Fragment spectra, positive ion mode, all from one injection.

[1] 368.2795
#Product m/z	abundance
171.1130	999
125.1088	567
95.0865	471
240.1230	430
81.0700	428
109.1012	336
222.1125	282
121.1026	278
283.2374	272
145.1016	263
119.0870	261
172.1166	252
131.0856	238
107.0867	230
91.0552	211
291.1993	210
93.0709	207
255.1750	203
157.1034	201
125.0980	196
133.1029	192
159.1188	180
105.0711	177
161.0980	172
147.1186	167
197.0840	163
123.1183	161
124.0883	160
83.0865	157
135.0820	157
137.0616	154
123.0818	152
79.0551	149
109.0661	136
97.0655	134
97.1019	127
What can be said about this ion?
Ion formula C21H38NO4+; adduct and structure open. It comes off at 5.3 min.

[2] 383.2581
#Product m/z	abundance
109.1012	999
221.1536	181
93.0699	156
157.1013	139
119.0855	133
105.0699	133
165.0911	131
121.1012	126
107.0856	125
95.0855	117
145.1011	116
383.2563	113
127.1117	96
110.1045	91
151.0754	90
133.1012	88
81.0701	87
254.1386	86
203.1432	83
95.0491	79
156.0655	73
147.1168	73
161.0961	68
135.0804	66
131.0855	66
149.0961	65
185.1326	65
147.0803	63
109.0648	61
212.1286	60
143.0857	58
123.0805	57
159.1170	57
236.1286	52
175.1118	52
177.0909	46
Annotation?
Ion C25H35O3+, likely [M+H]+ of C25H34O3; structure open. It comes off at 5.3 min.
Assigned peaks: 81.0701 C6H9+; 93.0699 C7H9+; 95.0491 C6H7O+; 95.0855 C7H11+; 105.0699 C8H9+; 107.0856 C8H11+; 109.0648 C7H9O+; 109.1012 C8H13+; 119.0855 C9H11+; 123.0805 C8H11O+; 127.1117 C8H15O+; 131.0855 C10H11+; 133.1012 C10H13+; 135.0804 C9H11O+; 143.0857 C11H11+; 145.1011 C11H13+; 147.0803 C10H11O+; 147.1168 C11H15+; 149.0961 C10H13O+; 151.0754 C9H11O2+; 157.1013 C12H13+; 159.1170 C12H15+; 161.0961 C11H13O+; 165.0911 C10H13O2+; 175.1118 C12H15O+; 177.0909 C11H13O2+; 185.1326 C14H17+; 203.1432 C14H19O+; 221.1536 C14H21O2+; 383.2563 C25H35O3+ precursor

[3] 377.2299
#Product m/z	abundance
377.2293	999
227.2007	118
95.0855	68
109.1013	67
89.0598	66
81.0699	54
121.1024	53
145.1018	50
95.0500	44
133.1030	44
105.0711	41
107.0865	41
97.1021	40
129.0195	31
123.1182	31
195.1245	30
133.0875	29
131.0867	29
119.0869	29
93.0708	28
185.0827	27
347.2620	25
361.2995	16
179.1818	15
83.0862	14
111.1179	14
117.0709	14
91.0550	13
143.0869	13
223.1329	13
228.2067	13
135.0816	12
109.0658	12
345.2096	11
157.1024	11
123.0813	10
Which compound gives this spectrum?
Ion C20H34NaO5+, likely [M+Na]+ of C20H34O5; structure open. It comes off at 5.4 min.
Assigned peaks: 81.0699 C6H9+; 83.0862 C6H11+; 91.0550 C7H7+; 93.0708 C7H9+; 95.0500 C6H7O+; 95.0855 C7H11+; 97.1021 C7H13+; 107.0865 C8H11+; 109.0658 C7H9O+; 109.1013 C8H13+; 111.1179 C8H15+; 117.0709 C9H9+; 123.0813 C8H11O+; 145.1018 C11H13+; 223.1329 C13H19O3+; 227.2007 C14H27O2+; 377.2293 C20H34NaO5+ precursor

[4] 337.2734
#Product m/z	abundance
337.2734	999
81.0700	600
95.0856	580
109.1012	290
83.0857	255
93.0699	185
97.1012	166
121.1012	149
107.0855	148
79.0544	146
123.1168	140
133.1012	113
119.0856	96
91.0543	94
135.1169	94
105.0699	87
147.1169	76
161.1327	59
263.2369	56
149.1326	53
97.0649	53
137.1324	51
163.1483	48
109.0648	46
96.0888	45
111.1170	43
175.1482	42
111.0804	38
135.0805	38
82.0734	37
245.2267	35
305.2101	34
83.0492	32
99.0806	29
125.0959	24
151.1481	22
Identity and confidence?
A weak lead: MG 18:2, C21H38O4, [M+H-H2O]+. It comes off at 5.4 min.
Assigned peaks: 79.0544 C6H7+; 81.0700 C6H9+; 83.0492 C5H7O+; 83.0857 C6H11+; 91.0543 C7H7+; 93.0699 C7H9+; 95.0856 C7H11+; 97.0649 C6H9O+; 97.1012 C7H13+; 99.0806 C6H11O+; 105.0699 C8H9+; 107.0855 C8H11+; 109.0648 C7H9O+; 109.1012 C8H13+; 111.0804 C7H11O+; 111.1170 C8H15+; 119.0856 C9H11+; 123.1168 C9H15+; 133.1012 C10H13+; 135.0805 C9H11O+; 135.1169 C10H15+; 137.1324 C10H17+; 147.1169 C11H15+; 149.1326 C11H17+; 161.1327 C12H17+; 163.1483 C12H19+; 175.1482 C13H19+; 245.2267 C18H29+; 263.2369 C18H31O+; 337.2734 C21H37O3+ precursor

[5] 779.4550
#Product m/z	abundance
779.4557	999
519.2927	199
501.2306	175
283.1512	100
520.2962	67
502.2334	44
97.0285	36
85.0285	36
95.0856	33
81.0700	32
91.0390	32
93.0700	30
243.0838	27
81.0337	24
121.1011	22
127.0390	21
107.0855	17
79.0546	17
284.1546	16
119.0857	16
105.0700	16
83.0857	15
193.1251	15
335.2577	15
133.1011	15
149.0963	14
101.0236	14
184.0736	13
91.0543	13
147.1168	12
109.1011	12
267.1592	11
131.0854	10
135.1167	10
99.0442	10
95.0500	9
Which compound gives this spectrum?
Ion C40H68NaO13+, likely [M+Na]+ of C40H68O13; structure open. It comes off at 5.4 min.
Assigned peaks: 79.0546 C6H7+; 81.0337 C5H5O+; 81.0700 C6H9+; 83.0857 C6H11+; 85.0285 C4H5O2+; 91.0390 C3H7O3+; 91.0543 C7H7+; 93.0700 C7H9+; 95.0500 C6H7O+; 95.0856 C7H11+; 97.0285 C5H5O2+; 99.0442 C5H7O2+; 101.0236 C4H5O3+; 105.0700 C8H9+; 107.0855 C8H11+; 109.1011 C8H13+; 119.0857 C9H11+; 127.0390 C6H7O3+; 131.0854 C10H11+; 133.1011 C10H13+; 135.1167 C10H15+; 147.1168 C11H15+; 149.0963 C10H13O+; 243.0838 C9H16NaO6+; 267.1592 C15H23O4+; 283.1512 C13H24NaO5+; 519.2927 C27H44NaO8+; 779.4557 C40H68NaO13+ precursor

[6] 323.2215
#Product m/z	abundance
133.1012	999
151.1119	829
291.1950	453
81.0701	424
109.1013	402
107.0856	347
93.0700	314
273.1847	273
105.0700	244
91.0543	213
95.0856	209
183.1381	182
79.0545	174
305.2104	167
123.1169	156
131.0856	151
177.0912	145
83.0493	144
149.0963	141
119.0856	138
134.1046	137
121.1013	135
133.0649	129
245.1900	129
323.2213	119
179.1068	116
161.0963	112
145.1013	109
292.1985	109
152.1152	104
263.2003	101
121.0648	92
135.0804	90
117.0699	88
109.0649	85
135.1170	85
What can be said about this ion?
A weak lead: FA 18:4;O2 methyl ester, C19H30O4, [M+H]+. It comes off at 5.4 min.
Assigned peaks: 79.0545 C6H7+; 81.0701 C6H9+; 83.0493 C5H7O+; 91.0543 C7H7+; 93.0700 C7H9+; 95.0856 C7H11+; 105.0700 C8H9+; 107.0856 C8H11+; 109.0649 C7H9O+; 109.1013 C8H13+; 117.0699 C9H9+; 119.0856 C9H11+; 121.0648 C8H9O+; 123.1169 C9H15+; 131.0856 C10H11+; 133.0649 C9H9O+; 133.1012 C10H13+; 135.0804 C9H11O+; 135.1170 C10H15+; 145.1013 C11H13+; 149.0963 C10H13O+; 151.1119 C10H15O+; 161.0963 C11H13O+; 177.0912 C11H13O2+; 179.1068 C11H15O2+; 183.1381 C11H19O2+; 245.1900 C17H25O+; 263.2003 C17H27O2+; 273.1847 C18H25O2+; 291.1950 C18H27O3+; 305.2104 C19H29O3+; 323.2213 C19H31O4+ precursor

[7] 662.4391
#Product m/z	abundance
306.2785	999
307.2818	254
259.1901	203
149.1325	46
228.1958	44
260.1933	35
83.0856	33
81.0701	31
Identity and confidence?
Ion formula C34H65NO9P+; adduct and structure open. Likely class: Glycerophospholipids. This scan alone may not settle the call. It comes off at 5.4 min.
Assigned peaks: 149.1325 C11H17+; 228.1958 C13H26NO2+; 259.1901 C14H27O4+; 306.2785 C20H36NO+

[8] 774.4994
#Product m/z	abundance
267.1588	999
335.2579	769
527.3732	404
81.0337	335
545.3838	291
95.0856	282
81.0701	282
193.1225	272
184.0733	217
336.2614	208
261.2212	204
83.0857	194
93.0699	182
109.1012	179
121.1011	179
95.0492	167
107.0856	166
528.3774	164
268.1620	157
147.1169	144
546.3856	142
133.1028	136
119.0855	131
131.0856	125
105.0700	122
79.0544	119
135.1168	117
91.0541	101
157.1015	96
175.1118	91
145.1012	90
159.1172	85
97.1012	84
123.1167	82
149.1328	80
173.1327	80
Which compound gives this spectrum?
Ion C40H72NO13+, likely [M+NH4]+ of C40H68O13; structure open. This ion alone may not settle the call. It comes off at 5.4 min.
Assigned peaks: 79.0544 C6H7+; 81.0337 C5H5O+; 81.0701 C6H9+; 83.0857 C6H11+; 91.0541 C7H7+; 93.0699 C7H9+; 95.0492 C6H7O+; 95.0856 C7H11+; 97.1012 C7H13+; 105.0700 C8H9+; 107.0856 C8H11+; 109.1012 C8H13+; 119.0855 C9H11+; 123.1167 C9H15+; 131.0856 C10H11+; 135.1168 C10H15+; 145.1012 C11H13+; 147.1169 C11H15+; 149.1328 C11H17+; 157.1015 C12H13+; 159.1172 C12H15+; 173.1327 C13H17+; 175.1118 C12H15O+; 184.0733 C9H12O4+•; 193.1225 C12H17O2+; 261.2212 C18H29O+; 267.1588 C15H23O4+; 335.2579 C21H35O3+

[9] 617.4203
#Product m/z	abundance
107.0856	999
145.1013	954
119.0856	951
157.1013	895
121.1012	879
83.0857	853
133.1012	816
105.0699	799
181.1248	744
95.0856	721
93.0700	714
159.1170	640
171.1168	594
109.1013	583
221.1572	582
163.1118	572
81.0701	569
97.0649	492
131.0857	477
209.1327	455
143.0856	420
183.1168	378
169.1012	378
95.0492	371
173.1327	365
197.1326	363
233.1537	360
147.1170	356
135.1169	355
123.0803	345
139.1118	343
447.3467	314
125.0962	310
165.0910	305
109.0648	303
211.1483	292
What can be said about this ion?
Ion C40H57O5+, likely [M+H]+ of C40H56O5; structure open. Likely class: Prenol lipids. It comes off at 5.4 min.
Assigned peaks: 81.0701 C6H9+; 83.0857 C6H11+; 93.0700 C7H9+; 95.0492 C6H7O+; 95.0856 C7H11+; 97.0649 C6H9O+; 105.0699 C8H9+; 107.0856 C8H11+; 109.0648 C7H9O+; 109.1013 C8H13+; 119.0856 C9H11+; 123.0803 C8H11O+; 125.0962 C8H13O+; 131.0857 C10H11+; 133.1012 C10H13+; 135.1169 C10H15+; 139.1118 C9H15O+; 143.0856 C11H11+; 145.1013 C11H13+; 147.1170 C11H15+; 157.1013 C12H13+; 159.1170 C12H15+; 163.1118 C11H15O+; 165.0910 C10H13O2+; 169.1012 C13H13+; 171.1168 C13H15+; 173.1327 C13H17+; 183.1168 C14H15+; 197.1326 C15H17+; 209.1327 C16H17+; 211.1483 C16H19+; 233.1537 C15H21O2+; 447.3467 C28H47O4+

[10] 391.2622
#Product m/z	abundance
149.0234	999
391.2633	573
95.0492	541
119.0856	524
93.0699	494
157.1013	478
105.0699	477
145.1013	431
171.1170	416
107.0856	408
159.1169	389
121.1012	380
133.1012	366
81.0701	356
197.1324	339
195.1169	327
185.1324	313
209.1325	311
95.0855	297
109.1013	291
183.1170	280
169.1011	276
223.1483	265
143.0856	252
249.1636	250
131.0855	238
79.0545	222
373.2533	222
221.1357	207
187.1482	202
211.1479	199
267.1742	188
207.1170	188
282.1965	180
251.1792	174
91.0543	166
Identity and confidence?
Neutral losses: H2O to 373.2533. Small ions: 171.1170 C13H15+, 169.1011 C13H13+, 159.1169 C12H15+, 157.1013 C12H13+, 145.1013 C11H13+, 143.0856 C11H11+, 133.1012 C10H13+, 131.0855 C10H11+, 119.0856 C9H11+, 109.1013 C8H13+, 107.0856 C8H11+, 105.0699 C8H9+, 95.0855 C7H11+, 93.0699 C7H9+, 91.0543 C7H7+, 81.0701 C6H9+, 79.0545 C6H7+. Formula candidates: C19H39N2O4S+, score 0.29. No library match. It comes off at 5.4 min.

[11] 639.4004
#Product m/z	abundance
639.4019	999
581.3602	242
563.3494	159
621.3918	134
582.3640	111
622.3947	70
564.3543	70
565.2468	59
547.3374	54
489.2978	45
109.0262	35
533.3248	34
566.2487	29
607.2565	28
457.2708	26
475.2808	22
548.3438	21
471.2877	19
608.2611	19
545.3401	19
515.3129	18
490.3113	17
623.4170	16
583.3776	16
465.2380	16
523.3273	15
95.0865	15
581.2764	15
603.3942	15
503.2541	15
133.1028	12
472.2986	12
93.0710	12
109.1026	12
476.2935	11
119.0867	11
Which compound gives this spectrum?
Ion C40H56NaO5+, likely [M+Na]+ of C40H56O5; structure open. It comes off at 5.4 min.
Assigned peaks: 95.0865 C7H11+; 109.0262 C4H6NaO2+; 457.2708 C29H38NaO3+; 465.2380 C30H34NaO3+; 475.2808 C29H40NaO4+; 515.3129 C32H44NaO4+; 547.3374 C33H48NaO5+; 621.3918 C40H54NaO4+; 639.4019 C40H56NaO5+ precursor

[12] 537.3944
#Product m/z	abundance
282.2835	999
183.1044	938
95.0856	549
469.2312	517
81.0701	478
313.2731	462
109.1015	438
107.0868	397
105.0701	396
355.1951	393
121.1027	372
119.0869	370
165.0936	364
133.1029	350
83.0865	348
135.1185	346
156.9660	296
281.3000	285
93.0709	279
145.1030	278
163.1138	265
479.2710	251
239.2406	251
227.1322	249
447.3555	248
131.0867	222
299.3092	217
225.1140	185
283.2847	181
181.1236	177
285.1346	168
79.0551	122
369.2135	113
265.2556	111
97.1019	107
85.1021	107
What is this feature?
Best ion formula, uncertain: C30H58NaO4S+. This scan alone may not settle the call. It comes off at 5.4 min.

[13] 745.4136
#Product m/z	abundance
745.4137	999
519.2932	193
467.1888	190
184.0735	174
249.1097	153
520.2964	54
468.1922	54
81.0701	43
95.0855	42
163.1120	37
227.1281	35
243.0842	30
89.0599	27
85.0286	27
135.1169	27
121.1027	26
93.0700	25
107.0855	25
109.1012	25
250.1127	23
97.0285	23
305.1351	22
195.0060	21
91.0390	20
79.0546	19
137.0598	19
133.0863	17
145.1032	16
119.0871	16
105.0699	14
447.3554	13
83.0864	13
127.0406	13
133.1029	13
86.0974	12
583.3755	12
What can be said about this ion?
Small ions: 163.1120 C11H15O+, 135.1169 C10H15+, 133.0863 C6H13O3+, 109.1012 C8H13+, 107.0855 C8H11+, 105.0699 C8H9+, 97.0285 C5H5O2+, 95.0855 C7H11+, 93.0700 C7H9+, 91.0390 C3H7O3+, 89.0599 C4H9O2+, 85.0286 C4H5O2+, 83.0864 C6H11+, 81.0701 C6H9+, 79.0546 C6H7+. No formula scored well. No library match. It comes off at 5.4 min.

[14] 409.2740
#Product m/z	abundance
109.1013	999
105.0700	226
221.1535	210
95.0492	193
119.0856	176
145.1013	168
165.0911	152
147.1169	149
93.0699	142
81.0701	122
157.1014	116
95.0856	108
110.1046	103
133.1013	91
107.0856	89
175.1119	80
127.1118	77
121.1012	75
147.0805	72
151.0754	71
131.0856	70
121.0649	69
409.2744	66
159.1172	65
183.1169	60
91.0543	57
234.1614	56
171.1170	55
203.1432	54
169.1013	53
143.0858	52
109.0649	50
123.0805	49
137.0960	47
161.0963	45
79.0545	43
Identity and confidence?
Ion C27H37O3+, likely [M+H]+ of C27H36O3; structure open. It comes off at 5.4 min.
Candidates for C27H36O3 [M+H]+, with the chance of each: Apo-10'-violaxanthal, CC(C=CC=O)=CC=CC=C(C)C=CC=C(C)C=CC12OC1(C)CC(O)CC2(C)C 23%; CC(C=CC=O)=CC=CC=C(C)C=CC=C(C)C1C=C2C(C)(C)CC(O)CC2(C)O1 (in silico) 5%; CC(=O)CCCC(C)(C)C(=O)C=CC(C)=CC=CC(C)=CC=CC=C(C)C=CC=O 3%; none of these 69%
Assigned peaks: 79.0545 C6H7+; 81.0701 C6H9+; 91.0543 C7H7+; 93.0699 C7H9+; 95.0492 C6H7O+; 95.0856 C7H11+; 105.0700 C8H9+; 107.0856 C8H11+; 109.0649 C7H9O+; 109.1013 C8H13+; 119.0856 C9H11+; 121.0649 C8H9O+; 123.0805 C8H11O+; 127.1118 C8H15O+; 131.0856 C10H11+; 133.1013 C10H13+; 137.0960 C9H13O+; 143.0858 C11H11+; 145.1013 C11H13+; 147.0805 C10H11O+; 147.1169 C11H15+; 151.0754 C9H11O2+; 157.1014 C12H13+; 159.1172 C12H15+; 161.0963 C11H13O+; 165.0911 C10H13O2+; 169.1013 C13H13+; 171.1170 C13H15+; 175.1119 C12H15O+; 183.1169 C14H15+; 203.1432 C14H19O+; 221.1535 C14H21O2+; 409.2744 C27H37O3+ precursor

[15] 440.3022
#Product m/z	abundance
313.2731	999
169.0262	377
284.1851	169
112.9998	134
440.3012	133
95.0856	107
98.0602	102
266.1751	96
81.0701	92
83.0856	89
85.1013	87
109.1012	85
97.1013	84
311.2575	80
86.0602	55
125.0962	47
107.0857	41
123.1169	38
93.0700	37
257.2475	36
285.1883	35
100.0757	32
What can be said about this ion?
Small ions: 109.1012 C8H13+, 98.0602 C5H8NO+, 97.1013 C7H13+, 95.0856 C7H11+, 86.0602 C4H8NO+, 85.1013 C6H13+, 83.0856 C6H11+, 81.0701 C6H9+. No formula scored well. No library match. It comes off at 5.4 min.

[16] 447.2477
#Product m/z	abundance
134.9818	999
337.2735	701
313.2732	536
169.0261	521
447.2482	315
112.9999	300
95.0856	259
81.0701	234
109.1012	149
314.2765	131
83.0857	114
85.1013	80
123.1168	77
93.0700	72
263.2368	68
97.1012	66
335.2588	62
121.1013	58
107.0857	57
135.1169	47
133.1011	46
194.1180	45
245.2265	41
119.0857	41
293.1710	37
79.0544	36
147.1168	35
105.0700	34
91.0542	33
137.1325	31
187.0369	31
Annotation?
Tentatively CCCCCCCCCCCCCCCC(=O)OCC(O)COP(=O)(O)OC or a related isomer (C20H41O7P, [M+Na]+). It comes off at 5.4 min.
Candidates for C20H41O7P [M+Na]+, with the chance of each: CCCCCCCCCCCCCCCC(=O)OCC(O)COP(=O)(O)OC 41%; CCCCCCCCCCCCCCCC(=O)OC(CO)COP(=O)(O)OC (in silico) 3%; none of these 56%
Assigned peaks: 81.0701 C6H9+; 83.0857 C6H11+; 85.1013 C6H13+; 93.0700 C7H9+; 95.0856 C7H11+; 97.1012 C7H13+; 107.0857 C8H11+; 109.1012 C8H13+; 119.0857 C9H11+; 123.1168 C9H15+; 133.1011 C10H13+; 134.9818 CH5NaO4P+; 135.1169 C10H15+; 245.2265 C18H29+; 263.2368 C18H31O+; 313.2732 C19H37O3+; 337.2735 C19H38NaO3+; 447.2482 C20H41NaO7P+ precursor

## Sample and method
Species: Zea mays
Acquired on: Q-Exactive
Preparation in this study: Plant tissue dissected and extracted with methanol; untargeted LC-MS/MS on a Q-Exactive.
Extract: methanol
Material: corn plant tissue
Treatment: untreated control
Dataset: Corn-Bacillus Interaction V
MassIVE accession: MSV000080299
